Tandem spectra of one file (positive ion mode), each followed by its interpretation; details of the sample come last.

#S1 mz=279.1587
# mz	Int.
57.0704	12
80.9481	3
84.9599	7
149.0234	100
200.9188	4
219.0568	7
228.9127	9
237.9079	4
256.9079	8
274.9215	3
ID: [M+H]+ of C16H22O4; a weak lead is Dibutyl phthalate, CCCCOC(=O)c1ccccc1C(=O)OCCCC or something close to it. Eluted at 0.1 min.
Possible structures for C16H22O4 [M+H]+ (probability): Dibutyl phthalate, CCCCOC(=O)c1ccccc1C(=O)OCCCC: 0.70 | Diisobutyl phthalate, CC(C)COC(=O)c1ccccc1C(=O)OCC(C)C: 0.10 | not listed: 0.20
Peak formulas, by exact mass: 149.0234 C8H5O3+ | 57.0704 C4H9+

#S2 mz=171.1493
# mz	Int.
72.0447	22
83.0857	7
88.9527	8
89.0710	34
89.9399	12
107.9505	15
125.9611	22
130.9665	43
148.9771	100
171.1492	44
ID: Ion formula probably C9H19N2O+. Some main peaks are unassigned, so the spectrum may be mixed. Eluted at 0.1 min.

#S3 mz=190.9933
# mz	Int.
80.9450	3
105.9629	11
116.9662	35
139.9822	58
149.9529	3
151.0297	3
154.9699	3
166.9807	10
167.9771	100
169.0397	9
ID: Likely inorganic or metal-containing ion. Eluted at 0.1 min.

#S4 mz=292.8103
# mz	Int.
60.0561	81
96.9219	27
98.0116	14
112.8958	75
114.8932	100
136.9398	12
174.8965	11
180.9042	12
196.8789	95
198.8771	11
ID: Likely inorganic or metal-containing ion. Eluted at 0.3 min.

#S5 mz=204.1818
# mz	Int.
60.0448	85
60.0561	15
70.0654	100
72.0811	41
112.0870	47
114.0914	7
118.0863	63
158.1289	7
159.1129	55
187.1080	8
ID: Ion formula probably C8H22N5O+. Another ion of the same compound would help confirm this. Eluted at 0.4 min.
Peak formulas, by exact mass: 158.1289 C7H16N3O+ | 114.0914 C6H12NO+ | 112.0870 C5H10N3+ | 72.0811 C4H10N+ | 70.0654 C4H8N+ | 60.0448 C2H6NO+

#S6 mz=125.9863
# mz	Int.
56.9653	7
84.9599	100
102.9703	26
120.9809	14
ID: Reads as calcium adduct ion (CaC3H4NO2+). Eluted at 0.1 min.

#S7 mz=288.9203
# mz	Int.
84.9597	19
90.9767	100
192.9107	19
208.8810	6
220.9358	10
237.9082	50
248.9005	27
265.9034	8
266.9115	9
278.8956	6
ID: Likely inorganic or metal-containing ion. Eluted at 0.1 min.

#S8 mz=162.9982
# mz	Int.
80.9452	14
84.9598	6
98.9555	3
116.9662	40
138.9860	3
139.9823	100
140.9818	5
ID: Likely inorganic or metal-containing ion. Eluted at 0.1 min.

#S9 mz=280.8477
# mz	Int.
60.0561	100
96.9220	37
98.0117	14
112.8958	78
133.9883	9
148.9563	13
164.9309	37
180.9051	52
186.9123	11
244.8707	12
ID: Likely inorganic or metal-containing ion. Eluted at 0.3 min.

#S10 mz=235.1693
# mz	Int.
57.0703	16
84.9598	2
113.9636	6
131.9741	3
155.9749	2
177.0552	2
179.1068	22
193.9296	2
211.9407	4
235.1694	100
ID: Likely 3,5-Ditert-butyl-4-hydroxybenzaldehyde, CC(C)(C)c1cc(C=O)cc(C(C)(C)C)c1O (C15H22O2, [M+H]+). Eluted at 0.1 min.
Possible structures for C15H22O2 [M+H]+ (probability): 3,5-Ditert-butyl-4-hydroxybenzaldehyde, CC(C)(C)c1cc(C=O)cc(C(C)(C)C)c1O: 0.76 | 3,5-Di-tert-butylsalicylaldehyde, CC(C)(C)c1cc(C=O)c(O)c(C(C)(C)C)c1: 0.11 | not listed: 0.13
Peak formulas, by exact mass: 235.1694 precursor | 179.1068 C11H15O2+ (piece *c1cc(C=O)cc(C(C)(C)C)c1O) | 57.0703 C4H9+ (piece *C(C)(C)C)

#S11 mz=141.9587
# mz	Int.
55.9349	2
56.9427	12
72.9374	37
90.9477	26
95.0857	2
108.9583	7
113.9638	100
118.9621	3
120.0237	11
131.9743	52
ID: Likely inorganic or metal-containing ion. Eluted at 0.1 min.

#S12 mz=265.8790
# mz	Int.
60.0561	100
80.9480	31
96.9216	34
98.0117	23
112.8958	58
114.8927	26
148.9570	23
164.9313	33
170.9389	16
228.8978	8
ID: Likely inorganic or metal-containing ion. Eluted at 0.3 min.

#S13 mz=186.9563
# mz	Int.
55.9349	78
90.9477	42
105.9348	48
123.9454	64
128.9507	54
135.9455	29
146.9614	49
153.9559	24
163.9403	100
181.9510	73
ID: Likely inorganic or metal-containing ion. Eluted at 0.1 min.

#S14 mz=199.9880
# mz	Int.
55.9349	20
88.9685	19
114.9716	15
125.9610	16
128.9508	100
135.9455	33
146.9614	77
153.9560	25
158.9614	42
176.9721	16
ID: Likely inorganic or metal-containing ion. Eluted at 0.1 min.

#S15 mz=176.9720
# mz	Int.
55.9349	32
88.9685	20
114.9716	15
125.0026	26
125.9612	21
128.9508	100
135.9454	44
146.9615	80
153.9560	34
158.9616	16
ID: Likely inorganic or metal-containing ion. Eluted at 0.1 min.

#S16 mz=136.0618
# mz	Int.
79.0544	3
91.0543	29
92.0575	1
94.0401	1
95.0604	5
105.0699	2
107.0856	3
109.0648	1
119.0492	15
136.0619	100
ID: Ion formula C5H6N5+; adduct and structure open. Eluted at 0.4 min.

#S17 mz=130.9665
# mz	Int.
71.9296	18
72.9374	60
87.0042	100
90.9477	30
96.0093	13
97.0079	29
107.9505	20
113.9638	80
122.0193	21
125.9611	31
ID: Reads as iron adduct ion (FeC2H5NO2+). Eluted at 0.1 min.

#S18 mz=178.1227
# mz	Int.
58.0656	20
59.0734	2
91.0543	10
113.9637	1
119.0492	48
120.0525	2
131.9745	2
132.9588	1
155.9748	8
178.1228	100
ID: Ion formula C11H16NO+; adduct and structure open. This scan alone may not settle the call. Eluted at 0.1 min.
Possible structures for C11H16NO [M]+ (probability): trimethyl(phenacyl)azanium, C[N+](C)(C)CC(=O)c1ccccc1: 0.20 | (3-formylphenyl)methyl-trimethylazanium, C[N+](C)(C)Cc1cccc(C=O)c1: 0.16 | (2-formylphenyl)methyl-trimethylazanium, C[N+](C)(C)Cc1ccccc1C=O: 0.15 | (4-formylphenyl)methyl-trimethylazanium, C[N+](C)(C)Cc1ccc(C=O)cc1: 0.03 | not listed: 0.46
Peak formulas, by exact mass: 178.1228 precursor | 119.0492 C8H7O+ | 91.0543 C7H7+ | 58.0656 C3H8N+

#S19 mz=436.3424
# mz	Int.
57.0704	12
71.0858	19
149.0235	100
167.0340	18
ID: C26H46NO4+; most likely C26H42O4 as [M+NH4]+. No structure assigned. Eluted at 0.1 min.
Possible structures for C26H42O4 [M+NH4]+ (probability): Dinonyl phthalate, CCCCCCCCCOC(=O)c1ccccc1C(=O)OCCCCCCCCC: 0.11 | Octyl decyl phthalate, CCCCCCCCCCOC(=O)c1ccccc1C(=O)OCCCCCCCC: 0.05 | 1-O-heptyl 2-O-undecyl benzene-1,2-dicarboxylate, CCCCCCCCCCCOC(=O)c1ccccc1C(=O)OCCCCCCC: 0.04 | bis(2-ethylheptyl) benzene-1,2-dicarboxylate, CCCCCC(CC)COC(=O)c1ccccc1C(=O)OCC(CC)CCCCC: 0.03 | not listed: 0.77
Peak formulas, by exact mass: 167.0340 C8H7O4+ | 149.0235 C8H5O3+ | 71.0858 C5H11+ | 57.0704 C4H9+

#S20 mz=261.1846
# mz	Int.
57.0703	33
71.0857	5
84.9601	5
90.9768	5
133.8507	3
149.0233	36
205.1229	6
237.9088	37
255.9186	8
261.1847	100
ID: Ion formula C17H25O2+; adduct and structure open. This scan alone may not settle the call. Eluted at 0.1 min.

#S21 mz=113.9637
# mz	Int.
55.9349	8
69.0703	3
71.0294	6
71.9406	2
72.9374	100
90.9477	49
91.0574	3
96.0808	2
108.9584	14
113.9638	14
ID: Reads as iron adduct ion (FeC2H4NO+). Eluted at 0.1 min.

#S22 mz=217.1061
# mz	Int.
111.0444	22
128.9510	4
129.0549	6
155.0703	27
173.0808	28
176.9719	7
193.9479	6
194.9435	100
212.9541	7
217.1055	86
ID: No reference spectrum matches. Formula: undetermined. Small ions: 155.0703 C8H11O3+, 129.0549 C6H9O3+, 111.0444 C6H7O2+. Eluted at 0.1 min.

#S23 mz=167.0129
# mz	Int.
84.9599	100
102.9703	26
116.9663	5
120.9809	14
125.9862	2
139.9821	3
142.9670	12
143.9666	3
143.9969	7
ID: Reads as calcium adduct ion (CaC5H7N2O2+). Eluted at 0.1 min.

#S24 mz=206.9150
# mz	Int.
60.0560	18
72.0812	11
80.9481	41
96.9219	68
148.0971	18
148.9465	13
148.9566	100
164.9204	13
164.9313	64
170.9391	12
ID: Likely inorganic or metal-containing ion. Eluted at 0.3 min.

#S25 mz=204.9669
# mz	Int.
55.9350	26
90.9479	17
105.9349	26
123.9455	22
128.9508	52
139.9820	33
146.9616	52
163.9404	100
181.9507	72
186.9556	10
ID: Likely inorganic or metal-containing ion. Eluted at 0.2 min.

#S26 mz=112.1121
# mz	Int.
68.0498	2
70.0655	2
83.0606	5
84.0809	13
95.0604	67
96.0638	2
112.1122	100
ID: Ion formula C7H14N+; adduct and structure open. May be an in-source fragment. Eluted at 0.3 min.

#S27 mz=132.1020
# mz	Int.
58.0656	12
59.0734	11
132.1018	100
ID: Ion formula C6H14NO2+; adduct and structure open. Eluted at 0.3 min.
Peak formulas, by exact mass: 132.1018 precursor | 58.0656 C3H8N+

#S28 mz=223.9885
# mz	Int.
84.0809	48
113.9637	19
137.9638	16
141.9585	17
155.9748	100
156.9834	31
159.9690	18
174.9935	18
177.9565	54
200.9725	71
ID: Likely inorganic or metal-containing ion. Eluted at 0.2 min.

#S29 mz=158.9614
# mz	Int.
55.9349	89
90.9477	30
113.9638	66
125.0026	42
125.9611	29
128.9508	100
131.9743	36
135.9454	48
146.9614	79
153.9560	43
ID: Likely inorganic or metal-containing ion. Eluted at 0.1 min.

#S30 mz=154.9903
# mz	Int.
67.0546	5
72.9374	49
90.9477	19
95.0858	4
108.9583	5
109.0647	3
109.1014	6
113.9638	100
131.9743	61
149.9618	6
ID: Likely inorganic or metal-containing ion. Eluted at 0.2 min.

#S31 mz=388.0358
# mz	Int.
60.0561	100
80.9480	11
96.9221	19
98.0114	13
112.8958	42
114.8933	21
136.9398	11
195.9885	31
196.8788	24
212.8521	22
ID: Likely inorganic or metal-containing ion. Eluted at 0.3 min.

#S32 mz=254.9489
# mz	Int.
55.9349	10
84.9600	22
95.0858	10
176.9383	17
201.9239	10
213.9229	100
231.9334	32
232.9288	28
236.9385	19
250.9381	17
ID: Likely inorganic or metal-containing ion. Eluted at 0.2 min.

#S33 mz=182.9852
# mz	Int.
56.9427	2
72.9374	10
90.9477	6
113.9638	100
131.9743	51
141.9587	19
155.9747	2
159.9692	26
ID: Likely inorganic or metal-containing ion. Eluted at 0.1 min.

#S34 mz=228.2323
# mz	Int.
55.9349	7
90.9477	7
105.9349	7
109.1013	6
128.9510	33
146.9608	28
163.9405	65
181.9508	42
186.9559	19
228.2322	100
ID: Likely inorganic or metal-containing ion. Eluted at 0.2 min.

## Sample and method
Sample origin: Homo sapiens
MS platform: Q Exactive
Run details: material: stool; method: C18 RP UHPLC positive, Q Exactive; treatment: stored in buffer
Title: Neurogerm Core buffer-stored samples.
Repository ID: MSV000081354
